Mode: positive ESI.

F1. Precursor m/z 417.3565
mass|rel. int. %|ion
267.1691|4.6|
299.3481|6.5|
303.1497|8.3|
309.0586|5.3|
311.2942|100.0|C20H39O2+ (C4H10O3 lost)
312.2916|13.1|
312.3152|19.2|
313.3091|12.6|C20H41O2+ (C4H8O3 lost)
318.8017|6.1|
323.2984|30.0|C21H39O2+ (C3H10O3 lost)
324.2967|5.5|
399.3658|8.7|
C24H49O5+; most likely C24H48O5 as [M+H]+. No structure assigned. A better scan would help confirm this. Elutes at 8.3 min.
Chance of each structure for C24H48O5 [M+H]+: 2-[2-(2-hydroxyethoxy)ethoxy]ethyl octadecanoate, CCCCCCCCCCCCCCCCCC(=O)OCCOCCOCCO: 39% | 2-[2-(2-hydroxyethoxy)ethoxy]ethyl 16-methylheptadecanoate, CC(C)CCCCCCCCCCCCCCC(=O)OCCOCCOCCO: 5% | something else: 56%

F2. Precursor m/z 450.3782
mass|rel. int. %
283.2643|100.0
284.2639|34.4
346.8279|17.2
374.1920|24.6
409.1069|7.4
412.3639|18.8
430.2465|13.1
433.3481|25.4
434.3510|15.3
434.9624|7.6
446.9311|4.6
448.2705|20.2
The ion is C24H52NO6+. Some main peaks are unassigned, so the spectrum may be mixed. Elutes at 7.7 min.

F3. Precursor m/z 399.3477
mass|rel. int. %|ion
109.1054|4.6|
117.0868|15.8|
151.1572|8.9|
168.0633|7.4|
184.8927|6.0|
221.2264|6.3|C16H29+ (C8H18O4 lost)
233.1184|7.3|
234.9955|11.6|
240.1005|8.0|
250.0958|6.6|
289.2580|8.3|
302.8150|5.5|
314.1383|4.4|
323.2931|100.0|C21H39O2+ (C3H8O2 lost)
324.3001|28.7|
325.3132|6.5|C21H41O2+ (C3H6O2 lost)
326.0335|4.3|
373.2049|8.0|
Best ion formula, uncertain: C24H47O4+. Likely class: Fatty Acyls. Elutes at 8.3 min.
Chance of each structure for C24H46O4 [M+H]+: Dilauroyl peroxide, CCCCCCCCCCCC(=O)OOC(=O)CCCCCCCCCCC: 11% | 2-(2-methoxyethoxy)ethyl 8-(2-octylcyclopropyl)octanoate, CCCCCCCCC1CC1CCCCCCCC(=O)OCCOCCOC: 5% | 1-(2-hydroxypropoxy)propan-2-yl (Z)-octadec-9-enoate, CCCCCCCCC=CCCCCCCCC(=O)OC(C)COCC(C)O: 3% | something else: 81%

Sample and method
Organism: Homo sapiens
Instrument: maXis
Study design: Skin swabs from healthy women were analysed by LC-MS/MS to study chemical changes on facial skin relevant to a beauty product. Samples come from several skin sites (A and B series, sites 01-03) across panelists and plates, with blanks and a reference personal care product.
Method: C18 reverse phase, ESI positive, maXis
Material: facial skin swab
Extract: ethanol-water 1:1
Clinical group: healthy
Project: Shiseido skin samples
Keywords: skin, beauty products
